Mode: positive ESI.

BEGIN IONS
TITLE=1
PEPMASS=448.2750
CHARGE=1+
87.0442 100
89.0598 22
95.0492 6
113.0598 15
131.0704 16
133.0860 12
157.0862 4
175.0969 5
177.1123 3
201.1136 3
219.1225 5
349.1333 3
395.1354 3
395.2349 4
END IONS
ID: Best ion formula, uncertain: C18H42NO11+. Estimated probability 0.66. RT = 2.8 min.
Fragment ions: 219.1225 = C10H19O5+ | 175.0969 = C8H15O4+ | 133.0860 = C6H13O3+ | 131.0704 = C6H11O3+ | 113.0598 = C6H9O2+ | 95.0492 = C6H7O+ | 89.0598 = C4H9O2+ | 87.0442 = C4H7O2+

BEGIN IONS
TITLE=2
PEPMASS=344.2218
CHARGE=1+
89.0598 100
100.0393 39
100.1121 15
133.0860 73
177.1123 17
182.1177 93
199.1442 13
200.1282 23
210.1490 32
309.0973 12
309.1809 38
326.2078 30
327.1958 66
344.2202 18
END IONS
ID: Precursor loses NH3 to 327.1958. Fragments with one fitting formula: 133.0860 C6H13O3+, 100.1121 C6H14N+, 100.0393 C4H6NO2+, 89.0598 C4H9O2+. RT = 2.7 min

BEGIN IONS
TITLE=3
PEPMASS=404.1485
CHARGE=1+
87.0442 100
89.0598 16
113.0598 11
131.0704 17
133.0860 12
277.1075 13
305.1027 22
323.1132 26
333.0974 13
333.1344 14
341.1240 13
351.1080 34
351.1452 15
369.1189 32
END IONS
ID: Reads as metal adduct ion. Estimated probability 0.74. RT = 2.8 min

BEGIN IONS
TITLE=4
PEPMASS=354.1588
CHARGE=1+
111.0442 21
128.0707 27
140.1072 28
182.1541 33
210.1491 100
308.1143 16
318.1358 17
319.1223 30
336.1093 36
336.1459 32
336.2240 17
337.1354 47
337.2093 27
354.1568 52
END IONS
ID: Precursor loses H2O + NH3 to 319.1223. Fragments with one fitting formula: 140.1072 C8H14NO+, 128.0707 C6H10NO2+, 111.0442 C6H7O2+. RT = 2.7 min

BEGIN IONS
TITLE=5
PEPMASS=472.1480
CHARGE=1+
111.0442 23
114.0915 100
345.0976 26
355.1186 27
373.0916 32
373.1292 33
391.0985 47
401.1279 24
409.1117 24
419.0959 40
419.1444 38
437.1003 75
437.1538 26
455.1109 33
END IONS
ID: Best ion formula, uncertain: C20H26NO12+. Estimated probability 0.80. RT = 2.3 min.
Fragment ions: 419.1444 = C17H25NO11+• | 419.0959 = C20H19O10+ | 409.1117 = C19H21O10+ | 373.0916 = C19H17O8+ | 345.0976 = C18H17O7+ | 111.0442 = C6H7O2+

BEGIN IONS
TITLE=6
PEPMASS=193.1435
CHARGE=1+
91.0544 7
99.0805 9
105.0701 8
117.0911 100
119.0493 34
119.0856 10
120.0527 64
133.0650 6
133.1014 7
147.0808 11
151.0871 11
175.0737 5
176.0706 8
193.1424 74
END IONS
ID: Likely formula C9H20O4 ([M+H]+, ion C9H21O4+). RT = 2.8 min

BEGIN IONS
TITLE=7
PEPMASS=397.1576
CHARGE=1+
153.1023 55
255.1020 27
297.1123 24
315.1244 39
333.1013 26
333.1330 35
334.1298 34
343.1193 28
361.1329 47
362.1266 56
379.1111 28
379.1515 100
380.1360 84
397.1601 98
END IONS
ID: Fragments with one fitting formula: 153.1023 C8H13N2O+. RT = 2.7 min

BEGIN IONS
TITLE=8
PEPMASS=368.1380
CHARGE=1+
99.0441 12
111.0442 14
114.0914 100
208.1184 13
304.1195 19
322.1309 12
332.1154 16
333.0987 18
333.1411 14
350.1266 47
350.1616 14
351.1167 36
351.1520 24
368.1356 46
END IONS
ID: Best ion formula, uncertain: C17H23ClN3O4+. Estimated probability 0.57. RT = 2.4 min.
Fragment ions: 368.1356 = C17H23ClN3O4+ (precursor) | 350.1266 = C17H21ClN3O3+ | 333.0987 = C17H18ClN2O3+ | 332.1154 = C17H19ClN3O2+ | 322.1309 = C16H21ClN3O2+ | 304.1195 = C13H21ClN2O4+• | 114.0914 = C6H12NO+ | 111.0442 = C6H7O2+ | 99.0441 = C5H7O2+

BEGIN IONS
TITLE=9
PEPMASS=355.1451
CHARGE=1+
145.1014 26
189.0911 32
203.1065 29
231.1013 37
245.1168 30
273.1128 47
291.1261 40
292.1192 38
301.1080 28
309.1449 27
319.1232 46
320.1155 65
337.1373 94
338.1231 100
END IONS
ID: Precursor loses 2 H2O to 319.1232. Fragments with one fitting formula: 145.1014 C11H13+. RT = 2.8 min

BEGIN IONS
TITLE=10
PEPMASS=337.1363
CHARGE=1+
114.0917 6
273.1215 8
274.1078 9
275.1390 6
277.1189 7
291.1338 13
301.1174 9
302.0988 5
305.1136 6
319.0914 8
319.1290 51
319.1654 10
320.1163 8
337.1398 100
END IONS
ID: Precursor loses H2O + NH3 to 302.0988, CH2O2 + H2O to 273.1215. Fragments with one fitting formula: 114.0917 C6H12NO+. RT = 2.4 min

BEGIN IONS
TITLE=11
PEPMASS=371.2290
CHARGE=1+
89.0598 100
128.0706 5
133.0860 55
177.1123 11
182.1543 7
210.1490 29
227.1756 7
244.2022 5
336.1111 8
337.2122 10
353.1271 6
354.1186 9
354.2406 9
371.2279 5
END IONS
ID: Tentatively Octaethylene glycol, OCCOCCOCCOCCOCCOCCOCCOCCO (C16H34O9, [M+H]+). Estimated probability 0.63. RT = 2.8 min.
Ranked candidates for C16H34O9 [M+H]+: Octaethylene glycol, OCCOCCOCCOCCOCCOCCOCCOCCO: 63% | other: 37%
Fragment ions: 371.2279 = C16H35O9+ (precursor) | 177.1123 = C8H17O4+ | 133.0860 = C6H13O3+ | 89.0598 = C4H9O2+

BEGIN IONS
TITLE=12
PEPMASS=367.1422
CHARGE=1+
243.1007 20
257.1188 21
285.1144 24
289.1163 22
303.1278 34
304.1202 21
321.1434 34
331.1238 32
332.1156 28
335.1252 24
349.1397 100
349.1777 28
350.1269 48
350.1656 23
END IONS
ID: Unassigned. RT = 2.8 min

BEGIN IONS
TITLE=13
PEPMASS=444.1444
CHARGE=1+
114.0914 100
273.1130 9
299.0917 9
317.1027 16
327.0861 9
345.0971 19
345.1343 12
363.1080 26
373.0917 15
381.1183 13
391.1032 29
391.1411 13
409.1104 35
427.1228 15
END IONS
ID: Fragments with one fitting formula: 114.0914 C6H12NO+. RT = 2.4 min

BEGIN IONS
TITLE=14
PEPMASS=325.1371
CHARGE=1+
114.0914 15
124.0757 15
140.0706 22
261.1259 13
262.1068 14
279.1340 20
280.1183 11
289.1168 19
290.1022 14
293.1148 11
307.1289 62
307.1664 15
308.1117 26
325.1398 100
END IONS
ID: Precursor loses NH3 to 308.1117, 2 H2O to 289.1168. Fragments with one fitting formula: 140.0706 C7H10NO2+, 124.0757 C7H10NO+, 114.0914 C6H12NO+. RT = 2.4 min

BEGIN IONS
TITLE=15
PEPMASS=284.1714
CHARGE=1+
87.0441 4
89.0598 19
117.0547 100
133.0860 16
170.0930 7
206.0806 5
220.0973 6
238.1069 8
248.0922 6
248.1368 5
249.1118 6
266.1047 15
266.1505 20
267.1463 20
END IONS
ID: Fragments with one fitting formula: 133.0860 C6H13O3+, 89.0598 C4H9O2+. RT = 2.8 min

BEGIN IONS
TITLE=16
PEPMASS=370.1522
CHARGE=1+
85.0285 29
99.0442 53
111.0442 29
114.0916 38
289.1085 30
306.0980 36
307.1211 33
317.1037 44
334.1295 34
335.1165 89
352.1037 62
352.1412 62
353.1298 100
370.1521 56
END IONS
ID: Best ion formula, uncertain: C17H24NO8+. Estimated probability 0.75. RT = 2.3 min.
Fragment ions: 370.1521 = C17H24NO8+ (precursor) | 334.1295 = C17H20NO6+ | 317.1037 = C17H17O6+ | 306.0980 = C15H16NO6+ | 289.1085 = C16H17O5+ | 111.0442 = C6H7O2+ | 99.0442 = C5H7O2+ | 85.0285 = C4H5O2+

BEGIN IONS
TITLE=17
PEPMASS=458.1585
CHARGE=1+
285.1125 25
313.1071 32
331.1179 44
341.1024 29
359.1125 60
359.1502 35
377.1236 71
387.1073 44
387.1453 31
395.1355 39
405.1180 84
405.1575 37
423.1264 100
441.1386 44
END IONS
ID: Reads as metal adduct ion. Estimated probability 0.59. RT = 2.8 min

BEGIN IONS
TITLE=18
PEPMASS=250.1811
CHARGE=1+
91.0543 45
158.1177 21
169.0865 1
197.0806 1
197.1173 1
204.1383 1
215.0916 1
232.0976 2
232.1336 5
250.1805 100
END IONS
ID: Likely formula C15H24NO2 ([M]+, ion C15H24NO2+). Estimated probability 0.89. RT = 2.9 min.
Ranked candidates: C[N+](C)(CCCCCC(=O)O)Cc1ccccc1 as [M]+ (in silico): 21% | 8-(benzylamino)octanoic acid, O=C(O)CCCCCCCNCc1ccccc1 as [M+H]+: 3% | other: 76%
Fragment ions: 250.1805 = C15H24NO2+ (precursor) | 158.1177 = C8H16NO2+ | 91.0543 = C7H7+

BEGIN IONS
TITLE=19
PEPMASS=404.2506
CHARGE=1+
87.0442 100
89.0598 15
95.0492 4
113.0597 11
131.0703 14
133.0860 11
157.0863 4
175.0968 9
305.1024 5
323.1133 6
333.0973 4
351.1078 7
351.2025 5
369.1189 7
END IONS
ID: Fragments with one fitting formula: 133.0860 C6H13O3+, 131.0703 C6H11O3+, 113.0597 C6H9O2+, 89.0598 C4H9O2+, 87.0442 C4H7O2+. RT = 2.7 min

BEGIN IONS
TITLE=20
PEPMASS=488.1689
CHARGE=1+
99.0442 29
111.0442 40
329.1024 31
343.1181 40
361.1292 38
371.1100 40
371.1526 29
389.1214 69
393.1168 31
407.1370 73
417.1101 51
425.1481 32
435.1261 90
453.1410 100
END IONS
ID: Fragments with one fitting formula: 111.0442 C6H7O2+, 99.0442 C5H7O2+. RT = 2.8 min

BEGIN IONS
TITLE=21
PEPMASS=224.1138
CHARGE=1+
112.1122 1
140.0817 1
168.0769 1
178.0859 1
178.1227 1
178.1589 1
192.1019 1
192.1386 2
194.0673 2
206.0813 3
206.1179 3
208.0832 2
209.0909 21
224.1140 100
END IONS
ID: Likely formula C9H13N5O2 ([M+H]+, ion C9H14N5O2+). Estimated probability 0.74. RT = 2.7 min.
Fragment ions: 224.1140 = C9H14N5O2+ (precursor) | 209.0909 = C8H11N5O2+• | 208.0832 = C8H10N5O2+ | 194.0673 = C7H8N5O2+ | 168.0769 = C7H10N3O2+ | 140.0817 = C6H10N3O+

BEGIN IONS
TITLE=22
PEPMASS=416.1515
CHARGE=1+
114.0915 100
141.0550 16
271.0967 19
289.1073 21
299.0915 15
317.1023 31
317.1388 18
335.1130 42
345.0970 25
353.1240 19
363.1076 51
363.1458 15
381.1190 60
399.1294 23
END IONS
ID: Fragments with one fitting formula: 141.0550 C7H9O3+, 114.0915 C6H12NO+. RT = 2.4 min

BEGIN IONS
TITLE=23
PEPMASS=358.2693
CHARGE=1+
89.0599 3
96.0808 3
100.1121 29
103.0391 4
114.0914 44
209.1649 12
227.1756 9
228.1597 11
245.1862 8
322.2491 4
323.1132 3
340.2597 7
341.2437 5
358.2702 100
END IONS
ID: Tentatively 6-[6-(6-aminohexanoylamino)hexanoylamino]hexanoic acid, NCCCCCC(=O)NCCCCCC(=O)NCCCCCC(=O)O (C18H35N3O4, [M+H]+). Estimated probability 0.63. RT = 2.6 min.
Ranked candidates for C18H35N3O4 [M+H]+: 6-[6-(6-aminohexanoylamino)hexanoylamino]hexanoic acid, NCCCCCC(=O)NCCCCCC(=O)NCCCCCC(=O)O: 63% | other: 37%
Fragment ions: 358.2702 = C18H36N3O4+ (precursor) | 341.2437 = C18H33N2O4+ | 340.2597 = C18H34N3O3+ | 322.2491 = C18H32N3O2+ | 245.1862 = C12H25N2O3+ | 228.1597 = C12H22NO3+ | 227.1756 = C12H23N2O2+ | 209.1649 = C12H21N2O+ | 114.0914 = C6H12NO+ | 103.0391 = C4H7O3+ | 100.1121 = C6H14N+ | 96.0808 = C6H10N+

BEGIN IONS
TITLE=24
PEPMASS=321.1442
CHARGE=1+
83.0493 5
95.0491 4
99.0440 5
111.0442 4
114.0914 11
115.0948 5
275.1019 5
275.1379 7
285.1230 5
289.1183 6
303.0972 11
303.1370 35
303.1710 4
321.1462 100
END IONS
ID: Best ion formula, uncertain: C16H21N2O5+. Estimated probability 0.78. RT = 2.3 min.
Fragment ions: 321.1462 = C16H21N2O5+ (precursor) | 289.1183 = C15H17N2O4+ | 285.1230 = C16H17N2O3+ | 275.1379 = C15H19N2O3+ | 275.1019 = C14H15N2O4+ | 114.0914 = C6H12NO+ | 111.0442 = C6H7O2+ | 99.0440 = C5H7O2+ | 95.0491 = C6H7O+ | 83.0493 = C5H7O+

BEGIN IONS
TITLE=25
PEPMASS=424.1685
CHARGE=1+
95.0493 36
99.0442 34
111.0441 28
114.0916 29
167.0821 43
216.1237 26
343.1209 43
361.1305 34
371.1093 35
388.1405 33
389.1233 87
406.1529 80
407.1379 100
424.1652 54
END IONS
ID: Fragments with one fitting formula: 114.0916 C6H12NO+, 111.0441 C6H7O2+, 99.0442 C5H7O2+, 95.0493 C6H7O+. RT = 2.7 min

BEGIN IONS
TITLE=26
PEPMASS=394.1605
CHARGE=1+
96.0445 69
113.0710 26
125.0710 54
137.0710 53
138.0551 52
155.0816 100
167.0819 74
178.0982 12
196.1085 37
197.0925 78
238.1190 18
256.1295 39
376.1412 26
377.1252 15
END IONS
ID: Best ion formula, uncertain: C18H24N3O7+. Estimated probability 0.60. RT = 2.7 min.
Fragment ions: 256.1295 = C11H18N3O4+ | 238.1190 = C11H16N3O3+ | 197.0925 = C9H13N2O3+ | 196.1085 = C9H14N3O2+ | 178.0982 = C9H12N3O+ | 167.0819 = C8H11N2O2+ | 155.0816 = C7H11N2O2+ | 138.0551 = C7H8NO2+ | 137.0710 = C7H9N2O+ | 125.0710 = C6H9N2O+ | 113.0710 = C5H9N2O+ | 96.0445 = C5H6NO+

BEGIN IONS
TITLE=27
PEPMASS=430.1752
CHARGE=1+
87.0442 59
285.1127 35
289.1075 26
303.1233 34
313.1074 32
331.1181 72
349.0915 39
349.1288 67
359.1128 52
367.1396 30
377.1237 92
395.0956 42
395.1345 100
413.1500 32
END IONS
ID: Precursor loses NH3 to 413.1500. Fragments with one fitting formula: 87.0442 C4H7O2+. RT = 2.7 min

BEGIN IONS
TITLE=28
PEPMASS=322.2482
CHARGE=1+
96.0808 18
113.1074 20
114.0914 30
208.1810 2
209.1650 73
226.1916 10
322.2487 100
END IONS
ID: Best ion formula, uncertain: C18H32N3O2+. Estimated probability 0.83. RT = 2.9 min.
Fragment ions: 322.2487 = C18H32N3O2+ (precursor) | 226.1916 = C12H24N3O+ | 209.1650 = C12H21N2O+ | 114.0914 = C6H12NO+ | 113.1074 = C6H13N2+ | 96.0808 = C6H10N+

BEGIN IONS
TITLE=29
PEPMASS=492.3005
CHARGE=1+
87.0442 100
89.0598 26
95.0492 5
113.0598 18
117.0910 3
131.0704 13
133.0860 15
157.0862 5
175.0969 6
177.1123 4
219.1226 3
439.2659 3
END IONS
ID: [M+NH4]+ of C20H42O12; a weak lead is OCCOCCOCCOCCOCCOOCCOCCOCCOCCOCCO or something close to it. Likely class: Organooxygen compounds. Estimated probability 0.52. RT = 2.9 min.
Ranked candidates for C20H42O12 [M+NH4]+: OCCOCCOCCOCCOCCOOCCOCCOCCOCCOCCO: 20% | other: 80%
Fragment ions: 175.0969 = C8H15O4+ | 157.0862 = C8H13O3+ | 133.0860 = C6H13O3+ | 131.0704 = C6H11O3+ | 113.0598 = C6H9O2+ | 95.0492 = C6H7O+ | 89.0598 = C4H9O2+ | 87.0442 = C4H7O2+

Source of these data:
Source given for the study: environmental samples
Instrument: Q Exactive
Study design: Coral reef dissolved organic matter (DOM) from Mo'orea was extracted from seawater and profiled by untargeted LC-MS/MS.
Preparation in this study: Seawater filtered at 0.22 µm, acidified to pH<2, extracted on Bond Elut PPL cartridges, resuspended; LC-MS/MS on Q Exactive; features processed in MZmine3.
Material: seawater DOM (PPL extract)
Setting: coral reef, Mo'orea
Method: Q Exactive LC-MS/MS, PPL extract
Dataset: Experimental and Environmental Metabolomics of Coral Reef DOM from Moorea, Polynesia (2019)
